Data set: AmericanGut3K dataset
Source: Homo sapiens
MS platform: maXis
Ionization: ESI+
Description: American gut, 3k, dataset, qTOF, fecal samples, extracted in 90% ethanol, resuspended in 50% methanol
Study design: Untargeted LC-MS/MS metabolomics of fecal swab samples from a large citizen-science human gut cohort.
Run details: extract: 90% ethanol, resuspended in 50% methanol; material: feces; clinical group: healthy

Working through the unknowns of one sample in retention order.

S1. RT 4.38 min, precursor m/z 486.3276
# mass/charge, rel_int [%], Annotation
89.060, 14, C4H9O2+
133.087, 13, 
143.107, 100, C8H15O2+
144.110, 18, 
177.113, 4, 
187.136, 6, 
412.320, 4, 
469.303, 22, 
470.296, 5, C21H44NO10+ (loss of CH4)
471.316, 3, 
486.326, 33, C22H48NO10+ precursor
What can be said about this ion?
Best ion formula, uncertain: C22H48NO10+. This ion alone may not settle the call.

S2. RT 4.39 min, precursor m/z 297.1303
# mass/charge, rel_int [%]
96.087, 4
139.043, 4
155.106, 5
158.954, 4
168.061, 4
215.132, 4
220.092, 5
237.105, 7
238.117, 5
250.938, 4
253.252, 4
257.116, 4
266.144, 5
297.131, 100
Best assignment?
The ion is C13H22NaO6+. This scan alone may not settle the call.

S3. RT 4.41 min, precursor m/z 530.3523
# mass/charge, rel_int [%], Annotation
119.085, 3, 
133.084, 13, 
143.107, 100, C8H15O2+
144.109, 13, 
214.935, 4, 
221.146, 3, 
226.170, 3, 
226.976, 3, 
265.164, 4, 
497.901, 3, 
513.329, 20, C24H49O11+ (loss of NH3)
514.326, 3, 
528.287, 5, 
530.352, 54, C24H52NO11+ precursor
What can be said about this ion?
Likely formula C24H48O11 ([M+NH4]+, ion C24H52NO11+). This scan alone may not settle the call.
Chance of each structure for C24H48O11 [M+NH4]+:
- CCCCCC(=O)OCCOCCOCCOCCOCCOCCOCCOCCOCCO (0.35)
- CCC(C)CC(=O)OCCOCCOCCOCCOCCOCCOCCOCCOCCO (in silico) (0.05)
- none of these (0.60)

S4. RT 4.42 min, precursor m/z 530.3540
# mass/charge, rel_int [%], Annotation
133.086, 12, 
143.106, 100, C8H15O2+
144.111, 9, 
177.111, 5, C8H17O4+
275.187, 7, 
513.330, 36, 
514.328, 13, 
530.350, 71, C24H52NO11+ precursor
Best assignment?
Likely formula C24H48O11 ([M+NH4]+, ion C24H52NO11+). This scan alone may not settle the call.
Chance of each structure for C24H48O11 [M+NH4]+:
- CCCCCC(=O)OCCOCCOCCOCCOCCOCCOCCOCCOCCO (0.35)
- CCC(C)CC(=O)OCCOCCOCCOCCOCCOCCOCCOCCOCCO (in silico) (0.05)
- none of these (0.60)

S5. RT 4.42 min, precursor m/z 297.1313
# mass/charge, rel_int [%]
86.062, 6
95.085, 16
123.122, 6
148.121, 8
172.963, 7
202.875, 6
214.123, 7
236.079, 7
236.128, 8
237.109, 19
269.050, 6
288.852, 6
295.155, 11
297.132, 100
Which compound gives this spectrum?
The ion is C13H22NaO6+. This scan alone may not settle the call.

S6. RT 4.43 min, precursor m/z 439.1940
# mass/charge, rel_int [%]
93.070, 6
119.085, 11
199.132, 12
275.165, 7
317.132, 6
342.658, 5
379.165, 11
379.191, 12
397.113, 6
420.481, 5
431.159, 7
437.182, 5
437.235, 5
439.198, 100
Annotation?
Low-mass fragments fit 119.085 C9H11+, 93.070 C7H9+.

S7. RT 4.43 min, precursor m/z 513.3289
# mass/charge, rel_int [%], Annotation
89.058, 20, 
129.067, 6, 
131.073, 7, 
133.084, 8, 
143.106, 100, C8H15O2+
144.110, 5, 
177.111, 12, C8H17O4+
221.139, 15, C10H21O5+
243.159, 9, C13H23O4+
275.194, 7, 
298.141, 6, 
309.128, 5, 
494.973, 7, 
513.325, 6, C24H49O11+ precursor
Annotation?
Tentatively CCCCCC(=O)OCCOCCOCCOCCOCCOCCOCCOCCOCCO (C24H48O11, [M+H]+). This scan alone may not settle the call.
Chance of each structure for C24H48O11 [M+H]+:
- CCCCCC(=O)OCCOCCOCCOCCOCCOCCOCCOCCOCCO (0.58)
- none of these (0.42)

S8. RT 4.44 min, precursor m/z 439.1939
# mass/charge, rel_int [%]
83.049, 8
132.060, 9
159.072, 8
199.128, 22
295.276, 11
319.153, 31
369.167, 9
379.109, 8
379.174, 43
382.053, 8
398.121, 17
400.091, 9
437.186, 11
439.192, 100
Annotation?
Best ion formula, uncertain: C20H32NaO9+. This scan alone may not settle the call.

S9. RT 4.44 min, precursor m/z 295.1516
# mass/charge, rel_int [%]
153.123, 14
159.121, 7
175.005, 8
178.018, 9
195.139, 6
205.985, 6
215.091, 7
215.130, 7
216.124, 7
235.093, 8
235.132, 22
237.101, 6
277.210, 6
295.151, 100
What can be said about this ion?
Best ion formula, uncertain: C14H24NaO5+.

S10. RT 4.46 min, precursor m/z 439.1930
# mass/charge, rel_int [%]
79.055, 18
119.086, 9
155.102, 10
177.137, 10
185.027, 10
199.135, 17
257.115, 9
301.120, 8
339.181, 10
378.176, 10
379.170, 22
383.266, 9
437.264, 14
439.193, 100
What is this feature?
Best ion formula, uncertain: C20H32NaO9+. This scan alone may not settle the call.

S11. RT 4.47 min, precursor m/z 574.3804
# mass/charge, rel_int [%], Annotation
89.059, 14, C4H9O2+
133.086, 4, 
143.106, 100, C8H15O2+
144.110, 13, 
145.118, 4, 
177.102, 6, 
257.165, 4, 
275.186, 5, C14H27O5+
450.219, 4, 
473.036, 3, 
557.355, 18, C26H53O12+ (loss of NH3)
558.357, 6, 
571.305, 6, 
574.380, 37, C26H56NO12+ precursor
What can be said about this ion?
Tentatively CCCCCC(=O)OCCOCCOCCOCCOCCOCCOCCOCCOCCOCCO (C26H52O12, [M+NH4]+).
Chance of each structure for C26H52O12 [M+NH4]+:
- CCCCCC(=O)OCCOCCOCCOCCOCCOCCOCCOCCOCCOCCO (0.66)
- CCC(C)(C)C(=O)OCCOCCOCCOCCOCCOCCOCCOCCOCCOCCO (0.04)
- none of these (0.30)

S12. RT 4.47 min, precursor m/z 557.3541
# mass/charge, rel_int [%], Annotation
89.062, 8, 
133.084, 14, 
143.107, 100, C8H15O2+
144.093, 6, 
155.098, 6, 
177.113, 10, 
213.147, 8, C12H21O3+
260.966, 6, 
288.174, 6, 
303.199, 6, 
324.793, 6, 
436.371, 6, 
446.101, 6, 
525.298, 7, 
Which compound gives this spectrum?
Best ion formula, uncertain: C26H53O12+.

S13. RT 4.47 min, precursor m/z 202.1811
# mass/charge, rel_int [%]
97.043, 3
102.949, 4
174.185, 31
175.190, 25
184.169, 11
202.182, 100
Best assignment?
Precursor loses CO to 174.185. Low-mass fragments fit 174.185 C10H24NO+.

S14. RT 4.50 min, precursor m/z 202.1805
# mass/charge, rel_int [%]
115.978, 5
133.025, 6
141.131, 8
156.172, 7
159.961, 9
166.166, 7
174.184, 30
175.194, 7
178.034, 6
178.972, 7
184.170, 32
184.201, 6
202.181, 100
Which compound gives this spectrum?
Likely formula C11H23NO2 ([M+H]+, ion C11H24NO2+).

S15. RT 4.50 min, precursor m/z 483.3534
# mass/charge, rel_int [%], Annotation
104.104, 10, 
117.090, 100, C6H13O2+
118.095, 9, 
158.110, 11, 
175.130, 48, 
187.120, 13, 
199.134, 18, 
201.159, 11, 
217.234, 14, 
233.173, 38, C12H25O4+
320.294, 9, 
406.245, 9, 
480.766, 9, 
483.357, 27, C24H51O9+ precursor
Best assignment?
[M+H]+ of C24H50O9, probably PPG (8), CC(O)COC(C)COC(C)COC(C)COC(C)COC(C)COC(C)COC(C)CO. Likely class: Organooxygen compounds.
Chance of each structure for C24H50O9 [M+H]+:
- PPG (8), CC(O)COC(C)COC(C)COC(C)COC(C)COC(C)COC(C)COC(C)CO (0.83)
- CC(O)COC(C)COC(C)COC(C)COCC(C)OCC(C)OCC(C)OCC(C)O (0.03)
- none of these (0.14)

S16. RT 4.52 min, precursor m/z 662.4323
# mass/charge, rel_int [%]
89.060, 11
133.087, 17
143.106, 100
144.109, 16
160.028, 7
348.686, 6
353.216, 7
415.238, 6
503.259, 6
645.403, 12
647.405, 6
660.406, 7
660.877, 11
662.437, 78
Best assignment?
Precursor loses NH3 to 645.403. Low-mass fragments fit 89.060 C4H9O2+.

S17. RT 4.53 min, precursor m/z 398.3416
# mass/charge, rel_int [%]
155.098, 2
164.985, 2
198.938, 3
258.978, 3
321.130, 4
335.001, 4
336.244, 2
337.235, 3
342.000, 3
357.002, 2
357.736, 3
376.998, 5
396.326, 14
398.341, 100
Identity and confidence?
Best ion formula, uncertain: C27H44NO+.

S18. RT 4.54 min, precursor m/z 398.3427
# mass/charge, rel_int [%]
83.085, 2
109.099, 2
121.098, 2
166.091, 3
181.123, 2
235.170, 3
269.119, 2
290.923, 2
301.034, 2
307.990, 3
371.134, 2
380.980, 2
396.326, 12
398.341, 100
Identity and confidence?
The ion is C27H44NO+. This scan alone may not settle the call.

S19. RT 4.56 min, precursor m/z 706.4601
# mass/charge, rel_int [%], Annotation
133.086, 19, 
143.107, 100, C8H15O2+
177.112, 17, C8H17O4+
189.169, 11, 
216.030, 13, 
363.147, 11, C12H27O12+
423.169, 16, C14H31O14+
646.199, 14, 
689.428, 14, C32H65O15+ (loss of NH3)
690.445, 15, 
692.208, 11, 
704.344, 15, 
704.911, 14, 
706.460, 95, C32H68NO15+ precursor
Identity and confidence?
Best ion formula, uncertain: C32H68NO15+. This scan alone may not settle the call.

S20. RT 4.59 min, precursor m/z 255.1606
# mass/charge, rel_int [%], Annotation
91.052, 6, 
101.063, 7, 
113.059, 7, C6H9O2+
119.090, 8, 
137.092, 8, 
139.078, 7, 
151.144, 6, 
167.144, 10, 
193.154, 8, 
195.138, 100, C12H19O2+ (loss of C2H4O2)
196.036, 6, 
196.143, 11, 
201.147, 9, C11H21O3+ (loss of C3H2O)
255.159, 16, C14H23O4+ precursor
Which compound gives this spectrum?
Best ion formula, uncertain: C14H23O4+. This scan alone may not settle the call.

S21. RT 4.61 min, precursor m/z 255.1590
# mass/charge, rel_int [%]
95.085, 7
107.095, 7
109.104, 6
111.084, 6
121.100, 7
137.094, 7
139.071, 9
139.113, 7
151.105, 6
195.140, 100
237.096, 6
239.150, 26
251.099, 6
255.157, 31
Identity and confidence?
Best ion formula, uncertain: C14H23O4+.

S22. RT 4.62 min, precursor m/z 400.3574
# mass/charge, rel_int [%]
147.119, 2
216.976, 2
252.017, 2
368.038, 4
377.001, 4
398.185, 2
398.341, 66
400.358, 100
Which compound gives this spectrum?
The ion is C27H46NO+. This scan alone may not settle the call.

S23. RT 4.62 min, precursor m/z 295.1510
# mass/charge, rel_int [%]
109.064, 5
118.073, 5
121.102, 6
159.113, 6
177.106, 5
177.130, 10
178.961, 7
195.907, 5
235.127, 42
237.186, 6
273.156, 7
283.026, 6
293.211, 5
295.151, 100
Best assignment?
Best ion formula, uncertain: C14H24NaO5+. This scan alone may not settle the call.

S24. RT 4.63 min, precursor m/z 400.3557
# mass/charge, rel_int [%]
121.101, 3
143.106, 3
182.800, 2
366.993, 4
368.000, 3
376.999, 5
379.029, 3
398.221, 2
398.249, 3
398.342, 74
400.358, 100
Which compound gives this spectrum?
Best ion formula, uncertain: C27H46NO+. This scan alone may not settle the call.

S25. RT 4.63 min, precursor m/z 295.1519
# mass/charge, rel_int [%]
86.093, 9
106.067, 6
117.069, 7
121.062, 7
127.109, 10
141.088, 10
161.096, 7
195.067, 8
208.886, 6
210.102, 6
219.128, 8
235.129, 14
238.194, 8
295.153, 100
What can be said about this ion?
Best ion formula, uncertain: C14H24NaO5+. This scan alone may not settle the call.

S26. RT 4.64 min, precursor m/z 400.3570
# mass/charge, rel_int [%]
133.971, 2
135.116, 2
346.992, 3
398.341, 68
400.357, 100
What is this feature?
The ion is C27H46NO+. This scan alone may not settle the call.

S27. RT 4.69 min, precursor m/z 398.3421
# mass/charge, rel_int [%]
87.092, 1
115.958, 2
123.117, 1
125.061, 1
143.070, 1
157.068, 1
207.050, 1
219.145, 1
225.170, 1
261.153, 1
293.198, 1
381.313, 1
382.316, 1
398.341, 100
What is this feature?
Best ion formula, uncertain: C27H44NO+. This scan alone may not settle the call.

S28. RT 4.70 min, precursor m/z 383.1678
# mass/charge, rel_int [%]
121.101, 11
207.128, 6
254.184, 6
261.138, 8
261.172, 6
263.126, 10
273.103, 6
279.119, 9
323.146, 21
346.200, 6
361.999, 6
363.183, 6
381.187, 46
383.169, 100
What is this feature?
Best ion formula, uncertain: C17H28NaO8+.

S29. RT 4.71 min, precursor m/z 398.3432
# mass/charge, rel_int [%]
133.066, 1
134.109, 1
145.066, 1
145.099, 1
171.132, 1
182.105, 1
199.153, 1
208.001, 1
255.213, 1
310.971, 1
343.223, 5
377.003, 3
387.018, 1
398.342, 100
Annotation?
Best ion formula, uncertain: C27H44NO+. This scan alone may not settle the call.
